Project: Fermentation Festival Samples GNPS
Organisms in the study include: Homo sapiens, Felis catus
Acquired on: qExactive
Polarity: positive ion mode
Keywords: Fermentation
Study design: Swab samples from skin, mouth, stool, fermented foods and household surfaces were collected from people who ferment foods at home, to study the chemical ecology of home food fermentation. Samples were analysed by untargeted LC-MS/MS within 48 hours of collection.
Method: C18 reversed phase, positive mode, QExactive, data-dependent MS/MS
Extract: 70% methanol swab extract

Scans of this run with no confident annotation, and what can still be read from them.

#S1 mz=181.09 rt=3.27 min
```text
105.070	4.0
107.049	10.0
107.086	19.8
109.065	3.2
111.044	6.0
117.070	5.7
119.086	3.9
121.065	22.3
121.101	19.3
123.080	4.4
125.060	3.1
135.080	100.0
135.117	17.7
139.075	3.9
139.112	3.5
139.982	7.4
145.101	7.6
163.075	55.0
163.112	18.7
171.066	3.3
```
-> Low-mass fragments fit 135.117 C10H15+. Formula: undetermined. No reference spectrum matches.

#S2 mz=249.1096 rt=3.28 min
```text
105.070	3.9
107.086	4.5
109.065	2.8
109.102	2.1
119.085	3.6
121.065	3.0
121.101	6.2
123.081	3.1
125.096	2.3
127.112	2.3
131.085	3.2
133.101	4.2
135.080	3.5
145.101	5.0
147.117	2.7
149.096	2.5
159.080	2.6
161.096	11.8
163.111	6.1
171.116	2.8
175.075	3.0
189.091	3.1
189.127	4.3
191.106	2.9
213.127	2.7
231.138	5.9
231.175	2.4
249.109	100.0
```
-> Low-mass fragments fit 147.117 C11H15+, 133.101 C10H13+, 125.096 C8H13O+, 123.081 C8H11O+, 121.065 C8H9O+, 119.085 C9H11+, 109.102 C8H13+, 109.065 C7H9O+, 107.086 C8H11+, 105.070 C8H9+. Formula: undetermined. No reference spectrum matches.

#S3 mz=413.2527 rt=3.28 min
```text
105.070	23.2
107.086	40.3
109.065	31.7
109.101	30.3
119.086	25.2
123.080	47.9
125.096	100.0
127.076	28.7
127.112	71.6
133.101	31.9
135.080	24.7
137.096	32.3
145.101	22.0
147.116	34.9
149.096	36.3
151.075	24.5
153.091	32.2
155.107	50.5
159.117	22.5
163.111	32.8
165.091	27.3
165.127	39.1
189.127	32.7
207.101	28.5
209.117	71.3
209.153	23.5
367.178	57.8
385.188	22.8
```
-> Low-mass fragments fit 159.117 C12H15+, 155.107 C9H15O2+, 147.116 C11H15+, 145.101 C11H13+, 133.101 C10H13+, 127.112 C8H15O+, 127.076 C7H11O2+, 125.096 C8H13O+, 123.080 C8H11O+, 119.086 C9H11+, 109.101 C8H13+, 109.065 C7H9O+, 107.086 C8H11+, 105.070 C8H9+. Formula: undetermined. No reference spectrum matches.

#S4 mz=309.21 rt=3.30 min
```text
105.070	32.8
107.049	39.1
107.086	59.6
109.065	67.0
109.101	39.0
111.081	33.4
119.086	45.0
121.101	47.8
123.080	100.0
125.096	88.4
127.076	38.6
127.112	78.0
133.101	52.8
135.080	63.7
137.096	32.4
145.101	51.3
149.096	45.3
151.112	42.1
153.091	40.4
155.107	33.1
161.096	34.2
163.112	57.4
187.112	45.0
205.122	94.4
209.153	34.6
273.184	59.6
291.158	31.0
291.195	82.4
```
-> Low-mass fragments fit 145.101 C11H13+, 133.101 C10H13+, 119.086 C9H11+, 109.101 C8H13+, 109.065 C7H9O+, 107.086 C8H11+, 107.049 C7H7O+, 105.070 C8H9+. Formula: undetermined. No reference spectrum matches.

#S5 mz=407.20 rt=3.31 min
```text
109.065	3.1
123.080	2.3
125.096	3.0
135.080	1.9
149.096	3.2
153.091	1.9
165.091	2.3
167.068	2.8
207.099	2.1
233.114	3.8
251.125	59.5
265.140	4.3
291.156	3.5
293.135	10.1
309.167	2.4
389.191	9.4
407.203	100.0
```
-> Low-mass fragments fit 109.065 C7H9O+. Formula: undetermined. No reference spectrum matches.

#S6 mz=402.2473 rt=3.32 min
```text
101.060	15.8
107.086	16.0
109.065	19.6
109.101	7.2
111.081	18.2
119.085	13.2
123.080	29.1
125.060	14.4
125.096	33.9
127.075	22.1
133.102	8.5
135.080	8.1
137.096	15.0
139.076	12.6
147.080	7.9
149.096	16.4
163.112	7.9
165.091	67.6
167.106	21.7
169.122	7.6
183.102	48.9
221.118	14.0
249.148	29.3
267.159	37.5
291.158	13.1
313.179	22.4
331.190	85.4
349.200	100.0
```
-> Low-mass fragments fit 163.112 C11H15O+, 149.096 C10H13O+, 133.102 C10H13+, 127.075 C7H11O2+, 125.096 C8H13O+, 125.060 C7H9O2+, 123.080 C8H11O+, 119.085 C9H11+, 111.081 C7H11O+, 109.101 C8H13+, 109.065 C7H9O+, 107.086 C8H11+, 101.060 C5H9O2+. Formula: undetermined. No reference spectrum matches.

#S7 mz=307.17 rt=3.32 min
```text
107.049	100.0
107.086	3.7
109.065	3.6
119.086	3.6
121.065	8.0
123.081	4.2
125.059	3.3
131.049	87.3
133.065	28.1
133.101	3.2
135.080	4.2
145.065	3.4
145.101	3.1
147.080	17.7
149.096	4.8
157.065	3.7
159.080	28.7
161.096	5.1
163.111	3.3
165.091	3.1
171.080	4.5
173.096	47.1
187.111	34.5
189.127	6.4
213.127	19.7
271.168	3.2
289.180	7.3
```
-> Low-mass fragments fit 121.065 C8H9O+, 107.049 C7H7O+. Formula: undetermined. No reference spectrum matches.

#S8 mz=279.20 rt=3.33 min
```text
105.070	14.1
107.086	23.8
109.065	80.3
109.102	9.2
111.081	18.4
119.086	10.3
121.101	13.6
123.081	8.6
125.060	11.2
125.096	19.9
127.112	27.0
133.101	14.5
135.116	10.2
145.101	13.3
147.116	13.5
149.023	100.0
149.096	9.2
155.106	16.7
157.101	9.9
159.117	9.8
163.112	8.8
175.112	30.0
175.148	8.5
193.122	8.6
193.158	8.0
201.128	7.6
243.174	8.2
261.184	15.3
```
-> Formula: undetermined. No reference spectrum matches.

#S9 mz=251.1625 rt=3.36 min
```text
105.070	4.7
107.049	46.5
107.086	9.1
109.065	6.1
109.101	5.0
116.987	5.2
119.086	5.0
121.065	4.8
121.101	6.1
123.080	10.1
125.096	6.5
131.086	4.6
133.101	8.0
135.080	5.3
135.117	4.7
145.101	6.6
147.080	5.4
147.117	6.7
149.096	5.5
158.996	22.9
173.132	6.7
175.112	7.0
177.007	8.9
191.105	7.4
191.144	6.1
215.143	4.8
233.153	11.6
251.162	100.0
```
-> Low-mass fragments fit 173.132 C13H17+, 147.117 C11H15+, 145.101 C11H13+, 135.117 C10H15+, 135.080 C9H11O+, 133.101 C10H13+, 131.086 C10H11+, 125.096 C8H13O+, 123.080 C8H11O+, 119.086 C9H11+, 109.101 C8H13+, 109.065 C7H9O+, 107.049 C7H7O+, 105.070 C8H9+. Formula: undetermined. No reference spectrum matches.

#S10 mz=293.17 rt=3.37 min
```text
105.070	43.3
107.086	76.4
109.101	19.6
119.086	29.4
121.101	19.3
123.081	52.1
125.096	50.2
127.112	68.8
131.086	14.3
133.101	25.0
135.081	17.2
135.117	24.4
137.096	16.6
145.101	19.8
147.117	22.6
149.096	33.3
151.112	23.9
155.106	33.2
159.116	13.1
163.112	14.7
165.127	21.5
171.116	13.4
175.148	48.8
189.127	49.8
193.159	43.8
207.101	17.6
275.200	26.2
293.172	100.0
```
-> Low-mass fragments fit 147.117 C11H15+, 135.117 C10H15+, 135.081 C9H11O+, 133.101 C10H13+, 131.086 C10H11+, 127.112 C8H15O+, 125.096 C8H13O+, 123.081 C8H11O+, 119.086 C9H11+, 109.101 C8H13+, 107.086 C8H11+, 105.070 C8H9+. Formula: undetermined. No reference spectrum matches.

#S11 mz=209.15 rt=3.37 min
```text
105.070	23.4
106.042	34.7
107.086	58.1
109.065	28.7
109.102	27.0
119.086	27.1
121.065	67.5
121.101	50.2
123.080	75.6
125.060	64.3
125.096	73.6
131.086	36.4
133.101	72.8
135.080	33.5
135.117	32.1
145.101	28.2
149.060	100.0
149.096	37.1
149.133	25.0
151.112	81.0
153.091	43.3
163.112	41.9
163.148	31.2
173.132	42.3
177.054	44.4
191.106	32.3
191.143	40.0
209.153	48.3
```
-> Formula: undetermined. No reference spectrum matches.

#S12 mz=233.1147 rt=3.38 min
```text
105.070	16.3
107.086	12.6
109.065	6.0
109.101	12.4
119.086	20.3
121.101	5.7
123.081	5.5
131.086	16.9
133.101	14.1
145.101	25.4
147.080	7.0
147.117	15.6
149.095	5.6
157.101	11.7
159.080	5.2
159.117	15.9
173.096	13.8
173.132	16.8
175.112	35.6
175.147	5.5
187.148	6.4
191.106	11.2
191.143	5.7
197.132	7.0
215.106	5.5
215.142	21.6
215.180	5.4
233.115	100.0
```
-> Low-mass fragments fit 147.117 C11H15+, 133.101 C10H13+, 123.081 C8H11O+, 119.086 C9H11+, 109.101 C8H13+, 109.065 C7H9O+, 107.086 C8H11+, 105.070 C8H9+. Formula: undetermined. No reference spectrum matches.

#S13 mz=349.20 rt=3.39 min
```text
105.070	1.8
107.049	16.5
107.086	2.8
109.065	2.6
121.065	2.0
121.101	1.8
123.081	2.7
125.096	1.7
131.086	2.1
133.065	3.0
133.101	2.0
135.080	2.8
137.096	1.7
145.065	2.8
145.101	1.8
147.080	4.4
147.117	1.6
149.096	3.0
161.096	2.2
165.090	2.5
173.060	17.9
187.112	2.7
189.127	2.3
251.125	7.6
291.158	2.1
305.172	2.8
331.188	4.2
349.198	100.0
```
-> Low-mass fragments fit 147.117 C11H15+, 145.101 C11H13+, 133.101 C10H13+, 131.086 C10H11+, 123.081 C8H11O+, 121.065 C8H9O+, 109.065 C7H9O+, 107.086 C8H11+, 107.049 C7H7O+, 105.070 C8H9+. Formula: undetermined. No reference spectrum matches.

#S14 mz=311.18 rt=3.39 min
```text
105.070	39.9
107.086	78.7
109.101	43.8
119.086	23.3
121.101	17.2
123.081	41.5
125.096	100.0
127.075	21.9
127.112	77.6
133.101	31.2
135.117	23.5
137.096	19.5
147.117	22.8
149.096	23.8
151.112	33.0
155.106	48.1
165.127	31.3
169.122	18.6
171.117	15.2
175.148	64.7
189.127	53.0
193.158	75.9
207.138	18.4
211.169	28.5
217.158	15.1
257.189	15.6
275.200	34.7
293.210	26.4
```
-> Low-mass fragments fit 149.096 C10H13O+, 147.117 C11H15+, 135.117 C10H15+, 133.101 C10H13+, 127.112 C8H15O+, 127.075 C7H11O2+, 125.096 C8H13O+, 123.081 C8H11O+, 119.086 C9H11+, 109.101 C8H13+, 107.086 C8H11+, 105.070 C8H9+. Formula: undetermined. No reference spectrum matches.

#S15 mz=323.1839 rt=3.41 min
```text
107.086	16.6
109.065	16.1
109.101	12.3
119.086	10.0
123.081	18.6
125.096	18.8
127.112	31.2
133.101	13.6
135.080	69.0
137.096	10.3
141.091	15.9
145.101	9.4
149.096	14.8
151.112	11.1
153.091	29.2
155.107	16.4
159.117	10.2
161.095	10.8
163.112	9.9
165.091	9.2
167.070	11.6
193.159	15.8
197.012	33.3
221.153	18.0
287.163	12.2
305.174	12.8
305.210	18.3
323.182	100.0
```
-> Low-mass fragments fit 163.112 C11H15O+, 159.117 C12H15+, 155.107 C9H15O2+, 145.101 C11H13+, 141.091 C8H13O2+, 135.080 C9H11O+, 133.101 C10H13+, 127.112 C8H15O+, 125.096 C8H13O+, 123.081 C8H11O+, 119.086 C9H11+, 109.101 C8H13+, 109.065 C7H9O+, 107.086 C8H11+. Formula: undetermined. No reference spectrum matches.

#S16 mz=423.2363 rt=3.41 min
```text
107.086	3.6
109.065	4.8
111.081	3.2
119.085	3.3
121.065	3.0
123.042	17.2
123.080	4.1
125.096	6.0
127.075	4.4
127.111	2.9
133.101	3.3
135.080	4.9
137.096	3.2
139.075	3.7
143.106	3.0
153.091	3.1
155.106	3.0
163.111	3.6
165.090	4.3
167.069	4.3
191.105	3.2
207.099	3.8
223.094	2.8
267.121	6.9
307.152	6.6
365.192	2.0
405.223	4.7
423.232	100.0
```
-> Low-mass fragments fit 133.101 C10H13+, 125.096 C8H13O+, 119.085 C9H11+, 111.081 C7H11O+, 109.065 C7H9O+, 107.086 C8H11+. Formula: undetermined. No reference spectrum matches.

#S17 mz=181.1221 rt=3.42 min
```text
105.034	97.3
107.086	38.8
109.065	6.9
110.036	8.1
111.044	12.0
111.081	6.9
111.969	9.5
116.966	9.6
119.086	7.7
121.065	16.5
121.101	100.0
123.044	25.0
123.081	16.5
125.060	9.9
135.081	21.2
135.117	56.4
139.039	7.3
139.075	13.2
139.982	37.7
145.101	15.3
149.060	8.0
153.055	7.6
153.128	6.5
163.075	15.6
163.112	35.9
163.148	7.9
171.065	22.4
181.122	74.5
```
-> Low-mass fragments fit 153.128 C10H17O+, 135.117 C10H15+, 135.081 C9H11O+, 125.060 C7H9O2+, 123.081 C8H11O+, 123.044 C7H7O2+, 121.065 C8H9O+, 119.086 C9H11+, 111.081 C7H11O+, 111.044 C6H7O2+, 109.065 C7H9O+, 107.086 C8H11+. Formula: undetermined. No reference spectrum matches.

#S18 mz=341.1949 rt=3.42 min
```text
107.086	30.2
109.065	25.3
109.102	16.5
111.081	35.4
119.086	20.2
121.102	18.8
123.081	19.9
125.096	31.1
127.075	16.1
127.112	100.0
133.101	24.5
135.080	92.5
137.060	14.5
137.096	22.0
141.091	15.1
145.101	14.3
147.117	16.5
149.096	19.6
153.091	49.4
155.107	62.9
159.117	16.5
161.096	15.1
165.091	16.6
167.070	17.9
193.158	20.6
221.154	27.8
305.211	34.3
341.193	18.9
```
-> Low-mass fragments fit 159.117 C12H15+, 155.107 C9H15O2+, 149.096 C10H13O+, 147.117 C11H15+, 145.101 C11H13+, 141.091 C8H13O2+, 137.096 C9H13O+, 133.101 C10H13+, 127.112 C8H15O+, 127.075 C7H11O2+, 125.096 C8H13O+, 123.081 C8H11O+, 119.086 C9H11+, 111.081 C7H11O+, 109.102 C8H13+, 109.065 C7H9O+, 107.086 C8H11+. Formula: undetermined. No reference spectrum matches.

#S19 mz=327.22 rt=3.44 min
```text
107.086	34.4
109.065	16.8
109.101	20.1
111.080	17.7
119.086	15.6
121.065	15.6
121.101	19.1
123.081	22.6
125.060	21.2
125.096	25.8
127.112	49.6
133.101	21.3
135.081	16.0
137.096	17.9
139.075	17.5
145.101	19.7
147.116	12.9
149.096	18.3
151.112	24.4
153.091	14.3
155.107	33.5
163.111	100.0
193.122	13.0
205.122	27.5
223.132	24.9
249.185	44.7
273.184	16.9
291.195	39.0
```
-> Low-mass fragments fit 149.096 C10H13O+, 147.116 C11H15+, 135.081 C9H11O+, 133.101 C10H13+, 127.112 C8H15O+, 125.096 C8H13O+, 123.081 C8H11O+, 121.065 C8H9O+, 119.086 C9H11+, 111.080 C7H11O+, 109.101 C8H13+, 109.065 C7H9O+, 107.086 C8H11+. Formula: undetermined. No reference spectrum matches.
